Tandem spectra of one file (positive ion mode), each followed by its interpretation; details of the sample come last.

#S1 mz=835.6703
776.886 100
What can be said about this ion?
Ion formula C47H93N2NaO6P+; adduct and structure open. This scan alone may not settle the call. Retention 1419 s.

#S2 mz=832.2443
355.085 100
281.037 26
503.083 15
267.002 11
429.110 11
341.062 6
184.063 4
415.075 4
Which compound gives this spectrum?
Reads as siloxane background ion. This scan alone may not settle the call. Estimated probability 0.93. Retention 1426 s.

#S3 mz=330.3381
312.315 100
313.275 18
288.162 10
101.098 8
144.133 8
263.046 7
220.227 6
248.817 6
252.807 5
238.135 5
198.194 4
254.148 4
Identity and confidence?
Ion formula probably C20H44NO2+. Some main peaks are unassigned, so the spectrum may be mixed. Retention 1426 s.

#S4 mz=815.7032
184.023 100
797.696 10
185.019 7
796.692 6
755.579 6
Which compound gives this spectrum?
Ion formula probably C47H96N2O6P+. This scan alone may not settle the call. Retention 1429 s.

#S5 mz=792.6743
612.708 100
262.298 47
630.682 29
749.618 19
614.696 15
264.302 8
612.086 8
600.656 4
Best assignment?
Ion formula C48H90NO7+; adduct and structure open. This scan alone may not settle the call. Some main peaks are unassigned, so the spectrum may be mixed. Retention 1430 s.

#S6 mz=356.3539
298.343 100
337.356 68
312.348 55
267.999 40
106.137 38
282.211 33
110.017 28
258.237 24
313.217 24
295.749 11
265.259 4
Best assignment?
Ion formula probably C22H46NO2+. Some main peaks are unassigned, so the spectrum may be mixed. Retention 1433 s.

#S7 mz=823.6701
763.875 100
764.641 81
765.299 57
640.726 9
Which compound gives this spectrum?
Ion formula C46H93N2NaO6P+; adduct and structure open. This scan alone may not settle the call. Some main peaks are unassigned, so the spectrum may be mixed. Retention 1437 s.

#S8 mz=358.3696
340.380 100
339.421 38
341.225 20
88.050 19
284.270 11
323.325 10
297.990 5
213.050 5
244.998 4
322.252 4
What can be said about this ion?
Ion formula probably C22H48NO2+. Some main peaks are unassigned, so the spectrum may be mixed. Retention 1439 s.

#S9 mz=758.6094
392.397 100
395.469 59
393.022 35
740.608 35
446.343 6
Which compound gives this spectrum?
Ion formula probably C43H85NO7P+. Retention 1442 s.

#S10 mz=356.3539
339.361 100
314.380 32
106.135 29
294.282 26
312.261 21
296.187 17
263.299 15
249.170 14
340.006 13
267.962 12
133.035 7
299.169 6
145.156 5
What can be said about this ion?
Ion formula C22H46NO2+; adduct and structure open. Some main peaks are unassigned, so the spectrum may be mixed. Retention 1444 s.

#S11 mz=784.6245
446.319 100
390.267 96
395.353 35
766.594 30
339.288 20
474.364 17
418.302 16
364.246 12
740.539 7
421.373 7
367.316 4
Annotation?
Ion formula probably C45H87NO7P+. Retention 1445 s.

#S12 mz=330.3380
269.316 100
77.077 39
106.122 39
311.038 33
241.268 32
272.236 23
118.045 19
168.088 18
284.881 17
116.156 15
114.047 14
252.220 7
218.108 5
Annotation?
Ion formula probably C20H44NO2+. Some main peaks are unassigned, so the spectrum may be mixed. Retention 1447 s.

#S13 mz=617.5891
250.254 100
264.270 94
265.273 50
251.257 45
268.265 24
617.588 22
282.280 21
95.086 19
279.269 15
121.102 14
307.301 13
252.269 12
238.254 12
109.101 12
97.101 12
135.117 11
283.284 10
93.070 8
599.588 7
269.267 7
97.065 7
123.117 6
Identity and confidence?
Small ions: 135.117 C10H15+, 123.117 C9H15+, 121.102 C9H13+, 109.101 C8H13+, 97.101 C7H13+, 97.065 C6H9O+, 95.086 C7H11+, 93.070 C7H9+. Retention 1448 s.

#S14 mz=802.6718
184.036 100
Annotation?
Ion formula probably C46H93NO7P+. This scan alone may not settle the call. Retention 1451 s.

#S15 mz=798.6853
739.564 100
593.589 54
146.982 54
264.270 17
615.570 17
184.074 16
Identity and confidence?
Ion formula probably C47H92NO8+. This scan alone may not settle the call. Retention 1451 s.

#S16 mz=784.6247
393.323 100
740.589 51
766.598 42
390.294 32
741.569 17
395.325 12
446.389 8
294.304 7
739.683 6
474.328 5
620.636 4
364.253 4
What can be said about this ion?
Ion formula probably C45H87NO7P+. This scan alone may not settle the call. Retention 1455 s.

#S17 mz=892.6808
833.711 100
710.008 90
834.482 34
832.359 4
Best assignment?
Ion formula C50H96NNaO8P+; adduct and structure open. This scan alone may not settle the call. Some main peaks are unassigned, so the spectrum may be mixed. Retention 1458 s.

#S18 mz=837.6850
654.619 100
778.612 48 C44H86NNaO6P+ (loss of C3H9N)
146.983 13 C2H5NaO4P+
837.686 4 C47H95N2NaO6P+ precursor
Annotation?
Likely the lipid SM 42:1;O2 (C47H95N2O6P, [M+Na]+). Estimated probability 0.83. Retention 1464 s.

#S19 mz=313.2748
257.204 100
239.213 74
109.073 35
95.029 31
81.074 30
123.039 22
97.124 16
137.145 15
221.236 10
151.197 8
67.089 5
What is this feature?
Ion formula C19H37O3+; adduct and structure open. This scan alone may not settle the call. Some main peaks are unassigned, so the spectrum may be mixed. Retention 1466 s.

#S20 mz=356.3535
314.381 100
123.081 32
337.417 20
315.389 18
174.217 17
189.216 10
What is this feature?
Ion formula probably C22H46NO2+. Some main peaks are unassigned, so the spectrum may be mixed. Retention 1469 s.

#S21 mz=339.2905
339.291 100 C21H39O3+ precursor
95.086 19 C7H11+
97.102 17 C7H13+
121.102 13 C9H13+
109.102 13 C8H13+
135.117 13 C10H15+
149.133 7 C11H17+
111.117 7 C8H15+
265.254 7 C18H33O+ (loss of C3H6O2)
247.243 6 C18H31+ (loss of C3H8O3)
107.086 5 C8H11+
123.117 5 C9H15+
93.070 4 C7H9+
163.149 4 C12H19+
111.081 3 C7H11O+
139.112 3 C9H15O+
97.065 3 C6H9O+
125.097 2 C8H13O+
153.128 2 C10H17O+
177.165 2 C13H21+
167.144 2 C11H19O+
151.149 2 C11H19+
What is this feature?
Ion C21H39O3+, likely [M+H-H2O]+ of C21H40O4; structure open. Estimated probability 0.84. Retention 1470 s.

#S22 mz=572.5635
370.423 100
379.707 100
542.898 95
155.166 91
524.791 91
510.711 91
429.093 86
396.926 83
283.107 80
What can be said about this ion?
Ion formula probably C35H74NO4+. This scan alone may not settle the call. Retention 1471 s.

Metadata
Source: Homo sapiens
MS platform: LTQ Orbitrap Velos
Strain: HEK293T
Time: 48 h
Treatment: viral protein orf9b plasmid
Material: cells
Study: A global lipid map reveals host dependency factors conserved across SARS-CoV-2 variants
MassIVE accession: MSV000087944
